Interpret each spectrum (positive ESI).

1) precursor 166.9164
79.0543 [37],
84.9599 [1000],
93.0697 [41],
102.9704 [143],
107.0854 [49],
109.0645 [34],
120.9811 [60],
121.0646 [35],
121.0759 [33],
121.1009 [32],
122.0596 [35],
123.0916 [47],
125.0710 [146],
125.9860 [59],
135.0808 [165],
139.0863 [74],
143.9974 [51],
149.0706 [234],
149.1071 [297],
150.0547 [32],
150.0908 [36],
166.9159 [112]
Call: No confident formula. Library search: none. Observed at 40 s.

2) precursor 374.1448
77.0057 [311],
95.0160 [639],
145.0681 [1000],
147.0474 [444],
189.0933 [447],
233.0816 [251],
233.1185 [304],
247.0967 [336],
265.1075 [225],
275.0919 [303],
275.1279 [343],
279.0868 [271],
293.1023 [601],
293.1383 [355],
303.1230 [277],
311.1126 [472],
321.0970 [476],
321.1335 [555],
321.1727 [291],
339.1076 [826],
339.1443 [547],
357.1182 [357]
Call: Likely formula C16H20O9 ([M+NH4]+, ion C16H24NO9+). A better scan would help confirm this. Observed at 228 s.
Peak formulas, by exact mass: 233.0816: C13H13O4+; 247.0967: C14H15O4+; 265.1075: C14H17O5+; 275.0919: C15H15O5+ loss of CH9NO4; 279.0868: C14H15O6+ loss of C2H9NO3; 293.1023: C15H17O6+ loss of CH7NO3; 311.1126: C15H19O7+ loss of CH5NO2; 321.0970: C16H17O7+ loss of 2 H2O + NH3; 339.1076: C16H19O8+ loss of H2O + NH3; 357.1182: C16H21O9+ loss of NH3

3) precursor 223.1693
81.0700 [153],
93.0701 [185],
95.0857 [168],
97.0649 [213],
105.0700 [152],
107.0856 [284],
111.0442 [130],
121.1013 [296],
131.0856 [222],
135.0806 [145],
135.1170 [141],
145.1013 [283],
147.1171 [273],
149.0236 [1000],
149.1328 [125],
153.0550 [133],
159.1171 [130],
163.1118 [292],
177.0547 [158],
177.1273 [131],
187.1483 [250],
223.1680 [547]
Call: Composition C14H23O2+; not identified further. Observed at 541 s.
Peak formulas, by exact mass: 81.0700: C6H9+; 93.0701: C7H9+; 95.0857: C7H11+; 97.0649: C6H9O+; 105.0700: C8H9+; 107.0856: C8H11+; 111.0442: C6H7O2+; 121.1013: C9H13+; 135.0806: C9H11O+ loss of C5H12O; 135.1170: C10H15+ loss of C4H8O2; 145.1013: C11H13+ loss of C3H10O2; 147.1171: C11H15+ loss of C3H8O2; 149.1328: C11H17+ loss of C3H6O2; 159.1171: C12H15+ loss of C2H8O2; 163.1118: C11H15O+ loss of C3H8O; 177.1273: C12H17O+ loss of C2H6O; 187.1483: C14H19+ loss of 2 H2O; 223.1680: C14H23O2+ precursor

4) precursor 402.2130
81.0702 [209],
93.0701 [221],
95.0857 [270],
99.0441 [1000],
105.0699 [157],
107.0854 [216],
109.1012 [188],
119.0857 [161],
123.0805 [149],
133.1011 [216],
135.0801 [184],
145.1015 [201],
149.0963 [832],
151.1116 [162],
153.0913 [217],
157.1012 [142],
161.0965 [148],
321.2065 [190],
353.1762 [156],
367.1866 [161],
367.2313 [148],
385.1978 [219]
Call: Formula candidates: C19H32NO8+ (score 0.55, explains 83%). If right, neutral C19H28O8, [M+NH4]+. If C19H32NO8+: main product ions: 161.0965 C11H13O+, 157.1012 C12H13+, 153.0913 C9H13O2+, 151.1116 C10H15O+, 149.0963 C10H13O+, 145.1015 C11H13+, 135.0801 C9H11O+, 133.1011 C10H13+, 123.0805 C8H11O+, 119.0857 C9H11+, 109.1012 C8H13+, 107.0854 C8H11+, 105.0699 C8H9+, 99.0441 C5H7O2+, 95.0857 C7H11+, 93.0701 C7H9+, 81.0702 C6H9+. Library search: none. Observed at 583 s.

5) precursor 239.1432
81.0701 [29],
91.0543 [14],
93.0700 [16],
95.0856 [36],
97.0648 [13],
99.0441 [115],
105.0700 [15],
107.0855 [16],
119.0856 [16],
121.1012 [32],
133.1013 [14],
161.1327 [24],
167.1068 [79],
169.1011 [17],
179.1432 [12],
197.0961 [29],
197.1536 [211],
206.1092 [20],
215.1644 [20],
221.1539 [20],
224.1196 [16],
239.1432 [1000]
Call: Composition C17H19O+; not identified further. A better scan would help confirm this. Observed at 585 s.

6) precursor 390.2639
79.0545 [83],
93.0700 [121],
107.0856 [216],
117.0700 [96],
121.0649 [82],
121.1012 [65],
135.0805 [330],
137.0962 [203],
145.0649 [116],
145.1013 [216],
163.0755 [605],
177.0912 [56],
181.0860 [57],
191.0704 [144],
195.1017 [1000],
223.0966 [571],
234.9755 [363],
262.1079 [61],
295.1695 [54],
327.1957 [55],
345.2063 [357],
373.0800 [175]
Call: Best ion formula, uncertain: C23H36NO4+. Observed at 602 s.
Peak formulas, by exact mass: 79.0545: C6H7+; 93.0700: C7H9+; 107.0856: C8H11+; 117.0700: C9H9+; 121.0649: C8H9O+; 121.1012: C9H13+; 135.0805: C9H11O+; 137.0962: C9H13O+; 145.0649: C10H9O+; 145.1013: C11H13+; 163.0755: C10H11O2+; 177.0912: C11H13O2+; 181.0860: C10H13O3+; 191.0704: C11H11O3+; 195.1017: C11H15O3+; 223.0966: C12H15O4+; 262.1079: C14H16NO4+; 295.1695: C20H23O2+ loss of C3H13NO2; 327.1957: C21H27O3+ loss of C2H9NO; 345.2063: C21H29O4+ loss of C2H7N

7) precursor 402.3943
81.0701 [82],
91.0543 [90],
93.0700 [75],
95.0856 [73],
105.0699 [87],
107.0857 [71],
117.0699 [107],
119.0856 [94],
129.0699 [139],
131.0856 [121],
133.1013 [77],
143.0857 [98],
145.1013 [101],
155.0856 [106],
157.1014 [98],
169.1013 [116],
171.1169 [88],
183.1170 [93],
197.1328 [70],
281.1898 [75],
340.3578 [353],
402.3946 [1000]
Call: Formula candidates: C24H52NO3+ (score 0.83, explains 96%). If C24H52NO3+: fragments: 340.3578 C22H46NO+, 133.1013 C10H13+, 119.0856 C9H11+, 107.0857 C8H11+, 105.0699 C8H9+, 95.0856 C7H11+, 93.0700 C7H9+, 91.0543 C7H7+, 81.0701 C6H9+. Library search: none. Observed at 614 s.

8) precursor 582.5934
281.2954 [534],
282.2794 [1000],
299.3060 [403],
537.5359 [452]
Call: [M+NH4]+ of C36H72N2O2; a weak lead is N-[2-(hexadecanoylamino)ethyl]octadecanamide, CCCCCCCCCCCCCCCCCC(=O)NCCNC(=O)CCCCCCCCCCCCCCC or something close to it. Observed at 733 s.
Candidates for C36H72N2O2 [M+NH4]+, with the chance of each: N-[2-(hexadecanoylamino)ethyl]octadecanamide, CCCCCCCCCCCCCCCCCC(=O)NCCNC(=O)CCCCCCCCCCCCCCC (0.65); other (0.35)
Peak formulas, by exact mass: 281.2954: C18H37N2+; 282.2794: C18H36NO+; 299.3060: C18H39N2O+; 537.5359: C34H69N2O2+ loss of C2H7N

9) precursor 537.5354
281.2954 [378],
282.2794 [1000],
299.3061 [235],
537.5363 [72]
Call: Likely N-[2-(hexadecanoylamino)ethyl]hexadecanamide, CCCCCCCCCCCCCCCC(=O)NCCNC(=O)CCCCCCCCCCCCCCC or a close isomer (C34H68N2O2, [M+H]+). Class: Fatty Acyls. Observed at 734 s.
Candidates for C34H68N2O2 [M+H]+, with the chance of each: N-[2-(hexadecanoylamino)ethyl]hexadecanamide, CCCCCCCCCCCCCCCC(=O)NCCNC(=O)CCCCCCCCCCCCCCC (0.73); 2-hexyl-N-[2-(2-hexyldecanoylamino)ethyl]decanamide, CCCCCCCCC(CCCCCC)C(=O)NCCNC(=O)C(CCCCCC)CCCCCCCC (0.04); other (0.23)
Peak formulas, by exact mass: 281.2954: C18H37N2+; 282.2794: C18H36NO+; 299.3061: C18H39N2O+; 537.5363: C34H69N2O2+ precursor

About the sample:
Source given for the study: Ocean Environmental Samples
Acquired on: Q Exactive
Study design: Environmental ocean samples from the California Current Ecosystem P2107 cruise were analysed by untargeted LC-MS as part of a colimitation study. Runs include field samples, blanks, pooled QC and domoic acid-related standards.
Method: Q Exactive
Data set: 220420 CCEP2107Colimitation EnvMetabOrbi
